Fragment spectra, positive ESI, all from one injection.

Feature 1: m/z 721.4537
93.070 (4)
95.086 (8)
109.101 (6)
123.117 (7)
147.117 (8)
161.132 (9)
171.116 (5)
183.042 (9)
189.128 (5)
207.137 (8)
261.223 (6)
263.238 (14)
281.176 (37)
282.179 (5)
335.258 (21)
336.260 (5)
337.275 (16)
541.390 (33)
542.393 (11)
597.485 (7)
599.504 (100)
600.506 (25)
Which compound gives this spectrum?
Neutral losses: C6H12O6 to 541.390. Low-mass fragments fit 171.116 C13H15+, 161.132 C12H17+, 109.101 C8H13+. No confident formula. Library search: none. tR 8.5 min.

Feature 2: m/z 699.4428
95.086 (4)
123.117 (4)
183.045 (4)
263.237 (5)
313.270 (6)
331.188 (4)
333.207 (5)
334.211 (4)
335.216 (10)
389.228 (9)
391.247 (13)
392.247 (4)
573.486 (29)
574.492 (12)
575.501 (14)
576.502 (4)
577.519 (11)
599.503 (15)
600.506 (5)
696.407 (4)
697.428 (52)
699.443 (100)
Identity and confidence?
Low-mass fragments fit 123.117 C9H15+, 95.086 C7H11+. No confident formula. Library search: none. tR 8.5 min.

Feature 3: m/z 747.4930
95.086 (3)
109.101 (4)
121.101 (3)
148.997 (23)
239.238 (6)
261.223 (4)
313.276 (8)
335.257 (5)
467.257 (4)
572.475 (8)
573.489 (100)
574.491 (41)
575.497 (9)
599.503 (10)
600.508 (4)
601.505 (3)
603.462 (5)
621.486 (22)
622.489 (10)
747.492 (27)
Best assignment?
Likely CCCCCC=CCC=CCCCCCCCC(=O)OCC(COP(=O)(O)OCC)OC(=O)CCCCCCCC=CCC=CCCCCC or a close isomer (C41H73O8P, [M+Na]+). Class: Glycerophospholipids. tR 8.6 min.
Annotated peaks: m/z 148.997 C2H7NaO4P+; m/z 335.257 C21H35O3+; m/z 573.489 C37H65O4+; m/z 599.503 C39H67O4+; m/z 747.492 C41H73NaO8P+ precursor
Structure candidates for C41H73O8P [M+Na]+, most likely first: CCCCCC=CCC=CCCCCCCCC(=O)OCC(COP(=O)(O)OCC)OC(=O)CCCCCCCC=CCC=CCCCCC 17%; CCCCCC=CCC=CCC=CCC=CCCCC(=O)OC(COC(=O)CCCCCCCCCCCCCCC)COP(=O)(O)OCC 12%; CCC=CCC=CCC=CCC=CCCC(=O)OC(COC(=O)CCCCCCCCCCCCCCCCCCC)COP(=O)(O)OCC 6%; not listed 65%

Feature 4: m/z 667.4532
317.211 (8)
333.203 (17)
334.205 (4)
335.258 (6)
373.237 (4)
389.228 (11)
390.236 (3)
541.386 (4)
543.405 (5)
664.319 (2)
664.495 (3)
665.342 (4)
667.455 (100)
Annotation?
Tentative composition C39H64NaO7+. tR 9.6 min.
Annotated peaks: m/z 317.211 C20H29O3+; m/z 333.203 C18H30NaO4+; m/z 335.258 C21H35O3+; m/z 373.237 C23H33O4+; m/z 390.236 C21H35NaO5+•; m/z 543.405 C34H55O5+; m/z 667.455 C39H64NaO7+ precursor
Structure candidates for C39H64O7 [M+Na]+, most likely first: DG(9D3/9D3/0:0), CCCc1oc(CCCCCCCCC(=O)OCC(CO)OC(=O)CCCCCCCCc2oc(CCC)c(C)c2C)c(C)c1C 9%; not listed 91%

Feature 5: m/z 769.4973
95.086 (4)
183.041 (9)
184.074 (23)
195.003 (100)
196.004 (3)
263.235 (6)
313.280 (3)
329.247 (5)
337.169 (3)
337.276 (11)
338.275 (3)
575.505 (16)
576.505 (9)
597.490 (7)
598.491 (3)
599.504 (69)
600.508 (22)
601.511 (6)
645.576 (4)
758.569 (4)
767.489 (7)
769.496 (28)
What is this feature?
Tentative composition C40H75NaO10P+. Class: Glycerophospholipids. tR 10.5 min.
Annotated peaks: m/z 184.074 C9H12O4+•; m/z 195.003 C3H9NaO6P+; m/z 329.247 C22H33O2+; m/z 599.504 C39H67O4+

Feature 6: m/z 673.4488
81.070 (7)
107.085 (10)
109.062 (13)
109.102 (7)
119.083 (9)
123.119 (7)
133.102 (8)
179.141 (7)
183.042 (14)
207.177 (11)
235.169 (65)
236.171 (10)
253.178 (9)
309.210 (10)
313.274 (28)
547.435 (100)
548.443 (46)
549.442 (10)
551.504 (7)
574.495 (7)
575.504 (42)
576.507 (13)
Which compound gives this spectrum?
Low-mass fragments fit 107.085 C8H11+, 81.070 C6H9+. No confident formula. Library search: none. tR 10.6 min.

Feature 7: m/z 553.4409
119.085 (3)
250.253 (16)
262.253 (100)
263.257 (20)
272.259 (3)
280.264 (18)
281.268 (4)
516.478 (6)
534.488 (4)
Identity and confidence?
Formula candidates: C28H61N2O8+, score 0.10. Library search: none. tR 10.6 min.

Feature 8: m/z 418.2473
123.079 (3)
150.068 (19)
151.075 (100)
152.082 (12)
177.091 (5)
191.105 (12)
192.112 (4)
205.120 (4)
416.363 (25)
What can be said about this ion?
Low-mass fragments fit 152.082 C7H10N3O+, 151.075 C9H11O2+. No confident formula. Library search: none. tR 10.9 min.

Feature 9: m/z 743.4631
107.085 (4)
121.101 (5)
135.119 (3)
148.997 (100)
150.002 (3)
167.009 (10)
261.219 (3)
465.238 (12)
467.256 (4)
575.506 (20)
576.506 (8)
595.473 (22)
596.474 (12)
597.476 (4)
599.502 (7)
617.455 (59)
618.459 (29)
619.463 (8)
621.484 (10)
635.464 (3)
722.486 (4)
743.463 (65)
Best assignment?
[M+Na]+ of C41H69O8P; a weak lead is CCC=CCC=CCC=CCCCCCCCC(=O)OCC(COP(=O)(O)OCC)OC(=O)CCCCCCCC=CCC=CCC=CCC or something close to it. Class: Glycerophospholipids. tR 11.9 min.
Annotated peaks: m/z 121.101 C9H13+; m/z 148.997 C2H7NaO4P+; m/z 467.256 C25H40O6P+; m/z 595.473 C39H63O4+; m/z 599.502 C39H67O4+; m/z 621.484 C39H66NaO4+; m/z 743.463 C41H69NaO8P+ precursor
Structure candidates for C41H69O8P [M+Na]+, most likely first: CCC=CCC=CCC=CCCCCCCCC(=O)OCC(COP(=O)(O)OCC)OC(=O)CCCCCCCC=CCC=CCC=CCC 51%; CCC=CCC=CCC=CCCCCCCCCCC(=O)OC(COC(=O)CCCCCC=CCC=CCC=CCC)COP(=O)(O)OCC 11%; not listed 38%

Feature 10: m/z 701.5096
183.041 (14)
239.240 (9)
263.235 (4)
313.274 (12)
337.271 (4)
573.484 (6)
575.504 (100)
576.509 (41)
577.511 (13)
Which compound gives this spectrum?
[M+H]+ of C39H73O8P; a weak lead is 1-palmitoyl-2-linoleoyl-glycero-3-phosphoethanol, CCCCCC=CCC=CCCCCCCCC(=O)OC(COC(=O)CCCCCCCCCCCCCCC)COP(=O)(O)OCC or something close to it. Class: Glycerophospholipids. tR 12.1 min.
Annotated peaks: m/z 183.041 C5H12O5P+; m/z 313.274 C19H37O3+; m/z 575.504 C37H67O4+
Structure candidates for C39H73O8P [M+H]+, most likely first: 1-palmitoyl-2-linoleoyl-glycero-3-phosphoethanol, CCCCCC=CCC=CCCCCCCCC(=O)OC(COC(=O)CCCCCCCCCCCCCCC)COP(=O)(O)OCC 55%; CCCCCC=CCC=CCCCCCCCC(=O)OCC(COP(=O)(O)OCC)OC(=O)CCCCCCCCCCCCCCC 13%; CCCCCC=CCC=CCCCCCCCC(=O)OC(COC(=O)C(C)CCCCCCCCCCCCC)COP(=O)(O)OCC 3%; not listed 29%

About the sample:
Source given for the study: food metagenome
Acquired on: maXis
Study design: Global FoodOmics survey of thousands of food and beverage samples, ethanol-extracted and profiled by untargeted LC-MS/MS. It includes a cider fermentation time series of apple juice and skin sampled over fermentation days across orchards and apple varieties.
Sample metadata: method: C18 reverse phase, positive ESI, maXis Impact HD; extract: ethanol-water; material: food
Dataset: GFOP - Food - Plate1-26;28
Keywords: Food, Global FoodOmics, GFOP, Beverage
